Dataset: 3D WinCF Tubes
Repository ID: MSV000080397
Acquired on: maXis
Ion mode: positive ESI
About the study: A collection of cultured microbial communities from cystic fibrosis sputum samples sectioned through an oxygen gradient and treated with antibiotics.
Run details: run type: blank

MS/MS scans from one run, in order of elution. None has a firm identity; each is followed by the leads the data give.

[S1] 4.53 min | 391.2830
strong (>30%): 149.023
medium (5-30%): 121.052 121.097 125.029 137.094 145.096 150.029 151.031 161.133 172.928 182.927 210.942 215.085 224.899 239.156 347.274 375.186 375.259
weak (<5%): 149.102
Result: Tentative composition C24H39O4+. A better scan would help confirm this. Some main peaks are unassigned, so the spectrum may be mixed.

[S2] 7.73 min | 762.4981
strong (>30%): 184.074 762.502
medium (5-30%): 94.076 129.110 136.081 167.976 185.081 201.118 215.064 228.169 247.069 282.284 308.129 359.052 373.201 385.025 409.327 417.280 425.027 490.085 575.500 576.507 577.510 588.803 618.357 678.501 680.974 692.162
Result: Tentative composition C41H74NNaO8P+. Another ion of the same compound would help confirm this.
Peaks:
762.502 precursor
247.069 C8H17NaO5P+
185.081 C9H13O4+

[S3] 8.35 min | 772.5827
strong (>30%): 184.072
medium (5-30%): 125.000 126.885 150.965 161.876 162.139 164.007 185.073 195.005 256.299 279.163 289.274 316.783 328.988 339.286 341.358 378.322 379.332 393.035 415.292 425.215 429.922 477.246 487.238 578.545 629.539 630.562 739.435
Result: Tentative composition C43H83NO8P+.
Peaks:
378.322 C20H44NO5+
339.286 C21H39O3+
289.274 C17H37O3+
256.299 C17H38N+
195.005 C5H8O6P+
125.000 C2H6O4P+

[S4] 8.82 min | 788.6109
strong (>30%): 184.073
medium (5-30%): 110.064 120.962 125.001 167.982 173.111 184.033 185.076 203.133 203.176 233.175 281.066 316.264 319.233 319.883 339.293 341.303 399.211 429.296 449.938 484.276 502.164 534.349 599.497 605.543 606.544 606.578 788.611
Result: Ion C44H87NO8P+, likely [M+H]+ of C44H86NO8P; structure open.
Peaks:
788.611 precursor
606.578 C39H76NO3+ (C5H11O5P lost)
606.544 C38H72NO4+ (C6H15O4P lost)
534.349 C27H53NO7P+
341.303 C21H41O3+
316.264 C21H34NO+
233.175 C12H25O4+
125.001 C2H6O4P+

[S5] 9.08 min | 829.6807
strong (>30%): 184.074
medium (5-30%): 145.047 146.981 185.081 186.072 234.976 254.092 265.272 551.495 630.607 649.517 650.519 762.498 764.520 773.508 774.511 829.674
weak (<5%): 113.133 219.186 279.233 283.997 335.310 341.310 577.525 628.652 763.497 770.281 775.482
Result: Tentative composition C47H94N2O7P+.
Peaks:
829.674 precursor
649.517 C36H74O7P+ (C11H20N2 lost)
279.233 C18H31O2+
254.092 C12H17NO3P+
185.081 C9H13O4+
113.133 C8H17+

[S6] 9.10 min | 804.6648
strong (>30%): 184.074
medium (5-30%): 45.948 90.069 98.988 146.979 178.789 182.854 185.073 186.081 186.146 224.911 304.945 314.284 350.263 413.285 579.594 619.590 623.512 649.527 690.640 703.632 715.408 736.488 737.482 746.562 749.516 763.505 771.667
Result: Tentative composition C45H92N2O7P+. What was isolated is the M+1 isotope of that ion.

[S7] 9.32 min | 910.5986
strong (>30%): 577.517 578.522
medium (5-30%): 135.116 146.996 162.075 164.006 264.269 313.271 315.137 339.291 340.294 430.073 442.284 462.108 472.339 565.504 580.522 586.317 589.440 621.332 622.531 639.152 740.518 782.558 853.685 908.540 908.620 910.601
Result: Tentative composition C46H89NO14P+.
Peaks:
910.601 precursor
622.531 C38H73NO3P+
578.522 C33H73NO4P+
577.517 C37H69O4+
313.271 C19H37O3+
264.269 C18H34N+
162.075 C6H12NO4+
135.116 C10H15+
Possible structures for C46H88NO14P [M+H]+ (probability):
CCCCCCC=CCCCCCCCCCC(=O)OCC(COP(=O)(O)OCC(CO)OC1OC(CO)C(O)C(O)C1N)OC(=O)CCCCCCCCCCCCCCC (32%)
not listed (68%)

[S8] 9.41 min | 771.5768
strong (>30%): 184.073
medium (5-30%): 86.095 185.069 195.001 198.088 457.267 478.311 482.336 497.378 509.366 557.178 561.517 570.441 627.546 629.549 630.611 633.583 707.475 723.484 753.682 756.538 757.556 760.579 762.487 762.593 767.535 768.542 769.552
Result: Tentative composition C43H81NO8P+.
